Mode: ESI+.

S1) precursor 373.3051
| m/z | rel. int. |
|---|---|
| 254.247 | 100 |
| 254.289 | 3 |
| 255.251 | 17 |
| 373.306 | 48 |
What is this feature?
Tentatively CCCCCCCCCCCCCC(=O)NCCN(CCO)CC(=O)O or a related isomer (C20H40N2O4, [M+H]+). (p = 0.55). Observed at 307 s.
Candidates for C20H40N2O4 [M+H]+, with the chance of each: CCCCCCCCCCCCCC(=O)NCCN(CCO)CC(=O)O 0.55 | CCCCCCCCCCCC(=O)N(CC)CCN(CCO)CC(=O)O 0.07 | CCCCCCCCCCCCCC(=O)NCCN(CC(=O)O)C(C)O 0.04 | none of these 0.34
Annotated peaks: 254.247 C16H32NO+ | 373.306 C20H41N2O4+ (precursor)

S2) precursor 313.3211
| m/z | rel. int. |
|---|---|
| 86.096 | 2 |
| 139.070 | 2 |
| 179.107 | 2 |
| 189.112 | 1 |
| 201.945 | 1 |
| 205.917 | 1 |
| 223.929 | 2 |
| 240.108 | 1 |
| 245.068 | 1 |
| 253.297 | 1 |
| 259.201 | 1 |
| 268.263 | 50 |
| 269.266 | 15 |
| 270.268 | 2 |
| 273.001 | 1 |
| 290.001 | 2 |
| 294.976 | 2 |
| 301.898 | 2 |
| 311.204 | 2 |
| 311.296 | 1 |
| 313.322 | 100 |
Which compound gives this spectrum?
Ion formula probably C19H41N2O+. This scan alone may not settle the call. (p = 0.69). Observed at 318 s.
Candidates for C19H40N2O [M+H]+, with the chance of each: N-[3-(dimethylamino)propyl]tetradecanamide, CCCCCCCCCCCCCC(=O)NCCCN(C)C 0.12 | N-[2-(dimethylamino)ethyl]pentadecanamide, CCCCCCCCCCCCCCC(=O)NCCN(C)C 0.06 | none of these 0.82
Annotated peaks: 86.096 C5H12N+ | 268.263 C17H34NO+ | 313.322 C19H41N2O+ (precursor)

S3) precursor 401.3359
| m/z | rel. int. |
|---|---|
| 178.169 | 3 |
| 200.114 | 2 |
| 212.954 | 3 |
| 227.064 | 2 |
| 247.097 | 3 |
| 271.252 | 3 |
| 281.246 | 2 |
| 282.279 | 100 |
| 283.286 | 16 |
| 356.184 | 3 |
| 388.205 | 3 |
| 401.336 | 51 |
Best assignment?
Tentatively CCCCCCCCCCCCCCCC(=O)NCCN(CCO)CC(=O)O or a related isomer (C22H44N2O4, [M+H]+). Likely class: Carboxylic acids and derivatives. (p = 0.61). Observed at 343 s.
Candidates for C22H44N2O4 [M+H]+, with the chance of each: CCCCCCCCCCCCCCCC(=O)NCCN(CCO)CC(=O)O 0.61 | none of these 0.39
Annotated peaks: 282.279 C18H36NO+ | 401.336 C22H45N2O4+ (precursor)

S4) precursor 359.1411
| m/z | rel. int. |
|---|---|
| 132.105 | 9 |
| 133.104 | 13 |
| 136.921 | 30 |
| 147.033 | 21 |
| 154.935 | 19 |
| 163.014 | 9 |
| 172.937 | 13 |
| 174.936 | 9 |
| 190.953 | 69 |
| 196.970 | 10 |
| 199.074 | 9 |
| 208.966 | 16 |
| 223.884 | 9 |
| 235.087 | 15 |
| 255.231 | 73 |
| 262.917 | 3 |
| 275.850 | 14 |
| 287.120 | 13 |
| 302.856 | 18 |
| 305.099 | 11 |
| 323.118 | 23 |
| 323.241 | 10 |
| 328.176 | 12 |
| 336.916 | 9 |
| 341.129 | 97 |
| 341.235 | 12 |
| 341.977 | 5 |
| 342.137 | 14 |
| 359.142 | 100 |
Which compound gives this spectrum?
Losses from the precursor: H2O to 341.129, 2 H2O to 323.118. No formula scored well. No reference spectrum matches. Observed at 328 s.

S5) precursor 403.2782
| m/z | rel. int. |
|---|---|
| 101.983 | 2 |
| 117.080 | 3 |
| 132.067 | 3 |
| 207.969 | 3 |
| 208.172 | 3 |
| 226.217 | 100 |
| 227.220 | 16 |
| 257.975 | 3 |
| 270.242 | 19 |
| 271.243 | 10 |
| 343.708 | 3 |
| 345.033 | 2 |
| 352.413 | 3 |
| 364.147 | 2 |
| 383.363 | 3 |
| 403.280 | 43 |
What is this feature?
Tentatively CCCCCCCCCCCC(=O)NCCN(CCOCC(=O)O)CC(=O)O or a related isomer (C20H38N2O6, [M+H]+). This scan alone may not settle the call. (p = 0.61). Observed at 275 s.
Candidates for C20H38N2O6 [M+H]+, with the chance of each: CCCCCCCCCCCC(=O)NCCN(CCOCC(=O)O)CC(=O)O 0.61 | none of these 0.39
Annotated peaks: 226.217 C14H28NO+ | 270.242 C16H32NO2+ | 403.280 C20H39N2O6+ (precursor)

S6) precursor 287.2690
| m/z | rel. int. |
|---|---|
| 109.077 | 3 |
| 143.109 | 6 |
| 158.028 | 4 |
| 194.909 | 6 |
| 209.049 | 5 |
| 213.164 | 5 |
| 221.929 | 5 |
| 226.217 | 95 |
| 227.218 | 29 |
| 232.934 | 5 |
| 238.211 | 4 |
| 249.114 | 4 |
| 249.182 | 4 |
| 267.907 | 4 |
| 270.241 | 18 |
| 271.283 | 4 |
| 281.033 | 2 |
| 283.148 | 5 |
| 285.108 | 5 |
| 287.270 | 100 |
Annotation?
C16H35N2O2+; most likely C16H34N2O2 as [M+H]+. No structure assigned. This scan alone may not settle the call. (p = 0.92). Observed at 272 s.
Candidates for C16H34N2O2 [M+H]+, with the chance of each: N-[2-(2-hydroxyethylamino)ethyl]dodecanamide, CCCCCCCCCCCC(=O)NCCNCCO 0.35 | none of these 0.65
Annotated peaks: 226.217 C14H28NO+ | 270.241 C16H32NO2+ | 287.270 C16H35N2O2+ (precursor)

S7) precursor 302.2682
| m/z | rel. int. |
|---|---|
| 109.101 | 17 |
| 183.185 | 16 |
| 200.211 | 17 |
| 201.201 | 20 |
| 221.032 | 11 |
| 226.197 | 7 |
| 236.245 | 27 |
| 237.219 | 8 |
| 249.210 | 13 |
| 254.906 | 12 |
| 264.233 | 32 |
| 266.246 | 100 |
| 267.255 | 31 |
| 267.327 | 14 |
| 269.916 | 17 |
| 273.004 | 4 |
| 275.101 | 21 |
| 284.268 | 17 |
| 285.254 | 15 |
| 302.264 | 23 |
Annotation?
Ion formula probably C17H36NO3+. This scan alone may not settle the call. Observed at 275 s.

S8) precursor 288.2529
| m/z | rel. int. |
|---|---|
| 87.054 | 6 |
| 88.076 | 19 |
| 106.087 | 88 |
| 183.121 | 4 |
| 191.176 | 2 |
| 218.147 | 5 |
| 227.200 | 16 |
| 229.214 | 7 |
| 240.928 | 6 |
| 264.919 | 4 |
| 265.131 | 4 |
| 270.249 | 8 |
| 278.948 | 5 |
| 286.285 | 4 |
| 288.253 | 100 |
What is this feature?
Tentatively Lauryl diethanolamide, CCCCCCCCCCCC(=O)N(CCO)CCO or a related isomer (C16H33NO3, [M+H]+). This scan alone may not settle the call. (p = 0.56). Observed at 316 s.
Candidates for C16H33NO3 [M+H]+, with the chance of each: Lauryl diethanolamide, CCCCCCCCCCCC(=O)N(CCO)CCO 0.31 | none of these 0.69
Annotated peaks: 88.076 C4H10NO+ | 106.087 C4H12NO2+ | 227.200 C14H27O2+ | 229.214 C14H29O2+ | 288.253 C16H34NO3+ (precursor)

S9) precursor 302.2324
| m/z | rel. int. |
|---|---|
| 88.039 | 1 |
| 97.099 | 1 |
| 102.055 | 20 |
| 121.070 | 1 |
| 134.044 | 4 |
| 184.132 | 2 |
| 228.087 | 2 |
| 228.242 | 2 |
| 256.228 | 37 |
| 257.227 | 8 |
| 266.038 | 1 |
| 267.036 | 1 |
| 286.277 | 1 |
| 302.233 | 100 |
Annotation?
Tentatively 2-[carboxymethyl(dodecyl)amino]acetic acid, CCCCCCCCCCCCN(CC(=O)O)CC(=O)O or a related isomer (C16H31NO4, [M+H]+). (p = 0.63). Observed at 277 s.
Candidates for C16H31NO4 [M+H]+, with the chance of each: 2-[carboxymethyl(dodecyl)amino]acetic acid, CCCCCCCCCCCCN(CC(=O)O)CC(=O)O 0.63 | none of these 0.37
Annotated peaks: 102.055 C4H8NO2+ | 134.044 C4H8NO4+ | 184.132 C10H18NO2+ | 256.228 C15H30NO2+ | 302.233 C16H32NO4+ (precursor)

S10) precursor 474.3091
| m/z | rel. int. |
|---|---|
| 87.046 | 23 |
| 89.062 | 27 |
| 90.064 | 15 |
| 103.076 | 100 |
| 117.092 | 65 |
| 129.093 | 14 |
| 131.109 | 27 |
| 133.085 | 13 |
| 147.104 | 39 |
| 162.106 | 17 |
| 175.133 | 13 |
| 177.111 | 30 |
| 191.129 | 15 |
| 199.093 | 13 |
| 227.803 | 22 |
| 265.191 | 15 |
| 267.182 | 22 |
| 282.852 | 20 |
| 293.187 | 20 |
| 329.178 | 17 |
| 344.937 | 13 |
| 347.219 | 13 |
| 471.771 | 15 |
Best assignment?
Small ions: 131.109 C7H15O2+, 89.062 C4H9O2+, 87.046 C4H7O2+. Possible markers: 89.062 (polyethylene glycol unit). No formula scored well. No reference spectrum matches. Observed at 323 s.

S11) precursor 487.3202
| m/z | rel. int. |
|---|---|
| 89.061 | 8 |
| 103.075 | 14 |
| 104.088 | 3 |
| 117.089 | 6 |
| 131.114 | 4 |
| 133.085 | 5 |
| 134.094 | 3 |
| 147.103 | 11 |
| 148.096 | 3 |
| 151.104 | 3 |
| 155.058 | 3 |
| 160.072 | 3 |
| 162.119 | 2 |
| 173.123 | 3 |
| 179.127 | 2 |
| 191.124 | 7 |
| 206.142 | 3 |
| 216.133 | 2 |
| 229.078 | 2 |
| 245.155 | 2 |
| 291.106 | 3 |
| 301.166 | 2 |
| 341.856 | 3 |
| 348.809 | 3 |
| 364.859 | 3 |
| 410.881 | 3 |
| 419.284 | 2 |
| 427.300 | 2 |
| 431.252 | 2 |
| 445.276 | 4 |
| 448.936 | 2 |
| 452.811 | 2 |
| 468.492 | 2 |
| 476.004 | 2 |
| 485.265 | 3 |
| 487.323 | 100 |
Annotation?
Losses from the precursor: C3H6 to 445.276, C2H4O2 to 427.300. Small ions: 148.096 C6H14NO3+, 89.061 C4H9O2+. Possible markers: 89.061 (polyethylene glycol unit). No formula scored well. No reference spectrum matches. Observed at 321 s.

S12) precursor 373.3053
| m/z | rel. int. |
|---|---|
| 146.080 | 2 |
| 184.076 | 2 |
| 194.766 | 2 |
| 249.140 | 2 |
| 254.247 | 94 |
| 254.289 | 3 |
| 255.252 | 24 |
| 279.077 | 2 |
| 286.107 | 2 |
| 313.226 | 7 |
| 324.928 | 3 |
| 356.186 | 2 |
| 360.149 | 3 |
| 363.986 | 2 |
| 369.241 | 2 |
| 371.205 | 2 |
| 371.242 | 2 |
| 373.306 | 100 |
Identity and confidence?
Tentatively CCCCCCCCCCCCCC(=O)NCCN(CCO)CC(=O)O or a related isomer (C20H40N2O4, [M+H]+). Likely class: Carboxylic acids and derivatives. This scan alone may not settle the call. (p = 0.56). Observed at 310 s.
Candidates for C20H40N2O4 [M+H]+, with the chance of each: CCCCCCCCCCCCCC(=O)NCCN(CCO)CC(=O)O 0.56 | none of these 0.44
Annotated peaks: 254.247 C16H32NO+ | 373.306 C20H41N2O4+ (precursor)

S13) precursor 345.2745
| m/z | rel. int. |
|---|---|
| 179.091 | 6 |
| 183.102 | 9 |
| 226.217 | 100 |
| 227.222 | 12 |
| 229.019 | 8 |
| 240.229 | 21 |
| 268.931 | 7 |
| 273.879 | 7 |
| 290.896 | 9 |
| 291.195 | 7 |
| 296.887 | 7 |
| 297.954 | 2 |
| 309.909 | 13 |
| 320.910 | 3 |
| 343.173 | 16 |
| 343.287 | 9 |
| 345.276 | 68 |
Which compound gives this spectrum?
C18H37N2O4+; most likely C18H36N2O4 as [M+H]+. No structure assigned. This scan alone may not settle the call. (p = 0.78). Observed at 276 s.
Candidates for C18H36N2O4 [M+H]+, with the chance of each: CCCCCCCCCCCC(=O)NCCN(CCO)CC(=O)O 0.36 | none of these 0.64
Annotated peaks: 183.102 C10H15O3+ | 226.217 C14H28NO+ | 345.276 C18H37N2O4+ (precursor)

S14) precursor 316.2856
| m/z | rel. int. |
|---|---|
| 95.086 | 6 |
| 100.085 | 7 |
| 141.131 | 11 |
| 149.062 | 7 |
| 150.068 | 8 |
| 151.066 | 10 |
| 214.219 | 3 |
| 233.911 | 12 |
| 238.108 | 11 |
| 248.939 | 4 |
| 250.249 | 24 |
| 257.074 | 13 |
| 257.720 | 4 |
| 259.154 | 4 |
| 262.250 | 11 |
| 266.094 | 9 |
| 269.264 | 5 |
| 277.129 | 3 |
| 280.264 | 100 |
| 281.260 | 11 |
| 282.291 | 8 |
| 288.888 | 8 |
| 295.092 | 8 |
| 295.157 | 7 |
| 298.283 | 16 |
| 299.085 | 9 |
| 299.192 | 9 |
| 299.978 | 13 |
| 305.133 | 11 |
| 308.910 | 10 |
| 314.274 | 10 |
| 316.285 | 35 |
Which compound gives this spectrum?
Ion formula probably C18H38NO3+. This scan alone may not settle the call. Observed at 287 s.

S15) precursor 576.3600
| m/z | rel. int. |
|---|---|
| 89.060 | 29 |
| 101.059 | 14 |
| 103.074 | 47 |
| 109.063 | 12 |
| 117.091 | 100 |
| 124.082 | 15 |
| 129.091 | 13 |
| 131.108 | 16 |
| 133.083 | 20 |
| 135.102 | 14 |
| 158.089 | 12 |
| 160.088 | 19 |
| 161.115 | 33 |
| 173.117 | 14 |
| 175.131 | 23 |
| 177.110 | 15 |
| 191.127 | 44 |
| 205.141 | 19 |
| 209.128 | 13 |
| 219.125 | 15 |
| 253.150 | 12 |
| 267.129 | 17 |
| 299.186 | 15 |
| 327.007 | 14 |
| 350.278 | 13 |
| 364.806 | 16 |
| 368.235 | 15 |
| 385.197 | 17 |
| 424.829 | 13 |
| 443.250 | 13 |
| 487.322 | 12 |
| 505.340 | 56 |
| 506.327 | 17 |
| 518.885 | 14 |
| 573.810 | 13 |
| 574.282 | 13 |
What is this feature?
C25H54NO13+; most likely C25H50O13 as [M+NH4]+. No structure assigned. This scan alone may not settle the call. (p = 0.82). Observed at 284 s.
Candidates, with the chance of each: COCCOCCOCCOCCOCCOCCOCCOCCOCCOCCOCCOC(C)=O as [M+NH4]+ 0.19 | COCCOCCOCCOCCOCCOCCOCCOCCOCCOCCOCCC(=O)OC as [M+NH4]+ 0.11 | COCCOCCOCCOCCOCCOCCOCCOCCOCCOCCOCCOCCON as [M+H]+ 0.09 | COCCOCCOCCOCCOCCOCCOCCOCCOCCOCCOCCOCC=O as [M+NH4]+ 0.08 | none of these 0.53
Annotated peaks: 89.060 C4H9O2+ | 101.059 C5H9O2+ | 103.074 C5H11O2+ | 117.091 C6H13O2+ | 129.091 C7H13O2+ | 131.108 C7H15O2+ | 135.102 C6H15O3+ | 173.117 C9H17O3+ | 191.127 C9H19O4+ | 219.125 C10H19O5+ | 299.186 C16H27O5+ | 443.250 C19H39O11+

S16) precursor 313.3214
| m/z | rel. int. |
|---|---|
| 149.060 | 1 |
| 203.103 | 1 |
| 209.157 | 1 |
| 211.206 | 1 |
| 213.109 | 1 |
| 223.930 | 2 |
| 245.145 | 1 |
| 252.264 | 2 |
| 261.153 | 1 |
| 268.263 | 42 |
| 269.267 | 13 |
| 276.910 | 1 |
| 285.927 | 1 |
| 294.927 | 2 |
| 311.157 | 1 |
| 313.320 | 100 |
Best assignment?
Ion formula probably C19H41N2O+. This scan alone may not settle the call. (p = 0.69). Observed at 321 s.
Candidates for C19H40N2O [M+H]+, with the chance of each: N-[3-(dimethylamino)propyl]tetradecanamide, CCCCCCCCCCCCCC(=O)NCCCN(C)C 0.12 | N-[2-(dimethylamino)ethyl]pentadecanamide, CCCCCCCCCCCCCCC(=O)NCCN(C)C 0.06 | none of these 0.82
Annotated peaks: 268.263 C17H34NO+ | 313.320 C19H41N2O+ (precursor)

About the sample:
Sample origin: Homo sapiens
Instrument: maXis
This injection: method: C18 reverse phase, ESI positive, maXis; clinical group: healthy; material: facial skin swab; extract: ethanol-water 1:1
Project: Shiseido skin samples
MassIVE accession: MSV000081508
